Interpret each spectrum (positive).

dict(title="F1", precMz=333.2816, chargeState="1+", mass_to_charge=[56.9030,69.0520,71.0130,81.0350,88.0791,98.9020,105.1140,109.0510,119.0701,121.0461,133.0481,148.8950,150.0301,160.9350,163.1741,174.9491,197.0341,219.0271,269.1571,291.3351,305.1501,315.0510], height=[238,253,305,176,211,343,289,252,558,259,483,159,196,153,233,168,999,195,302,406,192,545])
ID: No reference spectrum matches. No formula scored well. tR 51.5 min.

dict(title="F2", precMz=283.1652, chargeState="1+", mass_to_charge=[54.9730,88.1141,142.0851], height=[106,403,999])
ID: Best ion formula, uncertain: C14H23N2O4+. This scan alone may not settle the call. Estimated probability 0.73. tR 51.5 min.
Peak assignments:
142.0851: C7H12NO2+

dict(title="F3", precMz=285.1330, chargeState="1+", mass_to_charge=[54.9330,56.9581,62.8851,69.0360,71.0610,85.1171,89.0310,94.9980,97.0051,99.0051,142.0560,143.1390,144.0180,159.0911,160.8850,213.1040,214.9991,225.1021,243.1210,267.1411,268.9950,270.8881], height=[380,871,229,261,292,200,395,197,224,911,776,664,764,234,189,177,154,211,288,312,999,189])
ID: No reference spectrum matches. No formula scored well. Mass differences fit C2H2O to 243.1210. tR 51.4 min.

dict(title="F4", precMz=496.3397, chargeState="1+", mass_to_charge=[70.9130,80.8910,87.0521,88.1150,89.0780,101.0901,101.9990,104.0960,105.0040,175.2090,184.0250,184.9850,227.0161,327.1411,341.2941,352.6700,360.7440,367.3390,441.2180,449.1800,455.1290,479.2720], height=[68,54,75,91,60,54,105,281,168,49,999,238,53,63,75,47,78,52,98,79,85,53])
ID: Best ion formula, uncertain: C24H51NO7P+. This scan alone may not settle the call. tR 51.4 min.

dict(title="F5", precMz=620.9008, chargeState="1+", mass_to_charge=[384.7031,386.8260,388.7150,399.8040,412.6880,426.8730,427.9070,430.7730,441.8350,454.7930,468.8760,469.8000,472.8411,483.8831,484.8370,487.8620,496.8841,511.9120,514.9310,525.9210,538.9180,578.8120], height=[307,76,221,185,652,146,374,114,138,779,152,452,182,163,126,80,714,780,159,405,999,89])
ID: Reads as inorganic or metal-containing ion. Estimated probability 0.65. tR 51.4 min.

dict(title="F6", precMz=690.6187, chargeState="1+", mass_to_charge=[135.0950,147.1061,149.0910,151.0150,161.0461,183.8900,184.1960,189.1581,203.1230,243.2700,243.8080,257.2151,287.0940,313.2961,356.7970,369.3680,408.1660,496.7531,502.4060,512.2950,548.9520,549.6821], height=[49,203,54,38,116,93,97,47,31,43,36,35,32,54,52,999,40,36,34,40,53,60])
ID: Best ion formula, uncertain: C47H80NO2+. This scan alone may not settle the call. Much of the strong signal is not assigned to this ion. tR 51.4 min.

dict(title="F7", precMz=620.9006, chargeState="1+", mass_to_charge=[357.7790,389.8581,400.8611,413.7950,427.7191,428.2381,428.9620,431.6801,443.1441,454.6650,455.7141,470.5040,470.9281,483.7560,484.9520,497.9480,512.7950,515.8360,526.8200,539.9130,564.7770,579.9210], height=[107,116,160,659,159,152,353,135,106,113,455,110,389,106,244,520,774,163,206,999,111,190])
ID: Reads as inorganic or metal-containing ion. Estimated probability 0.65. tR 51.5 min.

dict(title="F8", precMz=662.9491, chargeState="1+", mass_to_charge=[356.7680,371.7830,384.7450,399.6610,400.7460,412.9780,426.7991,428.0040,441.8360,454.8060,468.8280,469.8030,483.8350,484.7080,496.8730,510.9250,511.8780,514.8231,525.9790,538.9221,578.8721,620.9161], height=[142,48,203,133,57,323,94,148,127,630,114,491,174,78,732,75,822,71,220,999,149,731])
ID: Reads as inorganic or metal-containing ion. Estimated probability 0.65. tR 51.5 min.

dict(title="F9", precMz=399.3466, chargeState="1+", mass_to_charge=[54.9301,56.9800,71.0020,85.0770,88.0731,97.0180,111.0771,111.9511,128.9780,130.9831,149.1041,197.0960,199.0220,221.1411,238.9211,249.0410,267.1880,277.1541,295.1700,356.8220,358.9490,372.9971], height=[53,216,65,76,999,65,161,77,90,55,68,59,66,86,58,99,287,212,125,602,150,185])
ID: Best ion formula, uncertain: C24H47O4+. This scan alone may not settle the call. Much of the strong signal is not assigned to this ion. tR 51.5 min.

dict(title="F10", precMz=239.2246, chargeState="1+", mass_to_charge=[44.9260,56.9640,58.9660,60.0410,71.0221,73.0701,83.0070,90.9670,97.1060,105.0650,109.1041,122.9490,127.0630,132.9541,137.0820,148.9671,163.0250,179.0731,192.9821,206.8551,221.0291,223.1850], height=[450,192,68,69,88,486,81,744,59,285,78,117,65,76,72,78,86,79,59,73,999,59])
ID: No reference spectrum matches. No formula scored well. tR 51.5 min.

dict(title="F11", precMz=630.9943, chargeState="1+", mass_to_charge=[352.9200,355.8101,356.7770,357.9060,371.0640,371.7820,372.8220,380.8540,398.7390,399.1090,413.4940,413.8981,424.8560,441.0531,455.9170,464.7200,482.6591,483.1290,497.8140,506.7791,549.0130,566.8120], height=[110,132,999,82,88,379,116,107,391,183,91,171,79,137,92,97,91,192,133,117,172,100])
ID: Reads as inorganic or metal-containing ion. Estimated probability 0.65. tR 51.5 min.

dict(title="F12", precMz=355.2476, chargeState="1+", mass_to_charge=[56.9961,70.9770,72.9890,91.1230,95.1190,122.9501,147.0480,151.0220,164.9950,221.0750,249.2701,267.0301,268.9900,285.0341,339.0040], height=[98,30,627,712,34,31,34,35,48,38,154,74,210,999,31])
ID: Reads as siloxane background ion. This scan alone may not settle the call. Estimated probability 0.93. tR 51.5 min.

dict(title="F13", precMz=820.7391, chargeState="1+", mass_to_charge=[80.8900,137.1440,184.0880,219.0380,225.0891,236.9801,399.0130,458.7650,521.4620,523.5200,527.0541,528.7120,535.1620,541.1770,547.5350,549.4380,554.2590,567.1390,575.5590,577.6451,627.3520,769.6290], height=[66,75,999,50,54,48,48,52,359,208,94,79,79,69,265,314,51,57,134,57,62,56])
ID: Best ion formula, uncertain: C51H98NO6+. Likely class: Glycerolipids. Estimated probability 0.81. tR 51.5 min.
Peak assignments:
184.0880: C13H12O+•
549.4380: C33H59NO5+•

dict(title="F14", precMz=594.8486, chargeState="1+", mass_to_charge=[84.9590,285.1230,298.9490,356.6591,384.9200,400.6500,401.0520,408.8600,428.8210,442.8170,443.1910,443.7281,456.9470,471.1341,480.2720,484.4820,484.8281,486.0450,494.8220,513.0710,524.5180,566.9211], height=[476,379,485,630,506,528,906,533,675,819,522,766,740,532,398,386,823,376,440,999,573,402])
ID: Reads as inorganic or metal-containing ion. Estimated probability 0.65. tR 51.5 min.

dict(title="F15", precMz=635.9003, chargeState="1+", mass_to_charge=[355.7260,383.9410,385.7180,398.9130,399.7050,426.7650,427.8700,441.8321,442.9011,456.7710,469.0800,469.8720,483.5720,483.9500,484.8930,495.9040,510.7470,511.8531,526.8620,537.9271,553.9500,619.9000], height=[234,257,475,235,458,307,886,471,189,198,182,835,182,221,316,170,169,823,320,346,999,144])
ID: Reads as inorganic or metal-containing ion. Estimated probability 0.65. tR 51.5 min.

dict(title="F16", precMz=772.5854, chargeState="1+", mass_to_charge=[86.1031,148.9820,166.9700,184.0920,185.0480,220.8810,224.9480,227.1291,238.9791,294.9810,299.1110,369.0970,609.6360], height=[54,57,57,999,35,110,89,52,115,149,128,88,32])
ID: Best ion formula, uncertain: C43H83NO8P+. Much of the strong signal is not assigned to this ion. tR 51.5 min.

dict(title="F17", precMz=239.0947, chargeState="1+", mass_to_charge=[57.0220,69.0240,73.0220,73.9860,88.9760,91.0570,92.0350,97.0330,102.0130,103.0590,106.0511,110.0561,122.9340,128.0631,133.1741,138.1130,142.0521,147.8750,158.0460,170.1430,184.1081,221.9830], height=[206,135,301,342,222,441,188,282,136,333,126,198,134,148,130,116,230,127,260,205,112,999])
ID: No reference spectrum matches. No formula scored well. tR 51.5 min.

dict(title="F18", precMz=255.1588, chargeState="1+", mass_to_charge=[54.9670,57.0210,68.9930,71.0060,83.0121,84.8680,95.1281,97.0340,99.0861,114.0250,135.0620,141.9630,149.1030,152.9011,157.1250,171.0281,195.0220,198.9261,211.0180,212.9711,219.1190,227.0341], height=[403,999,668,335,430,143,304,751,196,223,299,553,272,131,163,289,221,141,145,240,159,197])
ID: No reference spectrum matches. No formula scored well. tR 51.5 min.

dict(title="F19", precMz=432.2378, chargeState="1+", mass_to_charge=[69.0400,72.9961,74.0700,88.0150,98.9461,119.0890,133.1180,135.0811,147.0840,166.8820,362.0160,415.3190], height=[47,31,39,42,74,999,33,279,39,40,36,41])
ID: Best ion formula, uncertain: C24H34NO6+. Much of the strong signal is not assigned to this ion. tR 51.4 min.

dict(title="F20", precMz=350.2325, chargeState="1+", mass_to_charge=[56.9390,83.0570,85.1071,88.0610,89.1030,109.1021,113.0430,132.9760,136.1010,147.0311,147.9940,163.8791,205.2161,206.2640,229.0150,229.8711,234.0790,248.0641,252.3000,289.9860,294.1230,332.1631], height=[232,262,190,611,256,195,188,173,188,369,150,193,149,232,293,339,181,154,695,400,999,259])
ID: Best ion formula, uncertain: C20H32NO4+. tR 51.4 min.

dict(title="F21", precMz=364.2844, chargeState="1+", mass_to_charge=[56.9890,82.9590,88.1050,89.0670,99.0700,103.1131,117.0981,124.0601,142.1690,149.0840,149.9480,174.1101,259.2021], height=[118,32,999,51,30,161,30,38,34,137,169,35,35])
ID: Best ion formula, uncertain: C22H38NO3+. This scan alone may not settle the call. Much of the strong signal is not assigned to this ion. tR 51.5 min.

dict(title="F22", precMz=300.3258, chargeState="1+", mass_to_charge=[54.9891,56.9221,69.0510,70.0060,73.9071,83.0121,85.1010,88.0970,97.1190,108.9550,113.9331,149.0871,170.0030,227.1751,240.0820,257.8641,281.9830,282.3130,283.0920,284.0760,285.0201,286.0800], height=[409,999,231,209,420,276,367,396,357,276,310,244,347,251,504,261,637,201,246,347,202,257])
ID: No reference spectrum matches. No formula scored well. tR 51.5 min.

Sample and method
Organism: Homo sapiens
Acquired on: Orbitrap Eclipse
Study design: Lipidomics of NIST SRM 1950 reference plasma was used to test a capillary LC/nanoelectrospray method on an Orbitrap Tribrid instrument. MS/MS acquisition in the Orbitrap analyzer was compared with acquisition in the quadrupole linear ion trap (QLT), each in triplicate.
Method: MS/MS in quadrupole linear ion trap
Material: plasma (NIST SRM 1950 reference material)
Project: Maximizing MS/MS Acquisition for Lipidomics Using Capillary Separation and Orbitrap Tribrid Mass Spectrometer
Keywords: lipidomics, nanoLC, tribrid instrument
MassIVE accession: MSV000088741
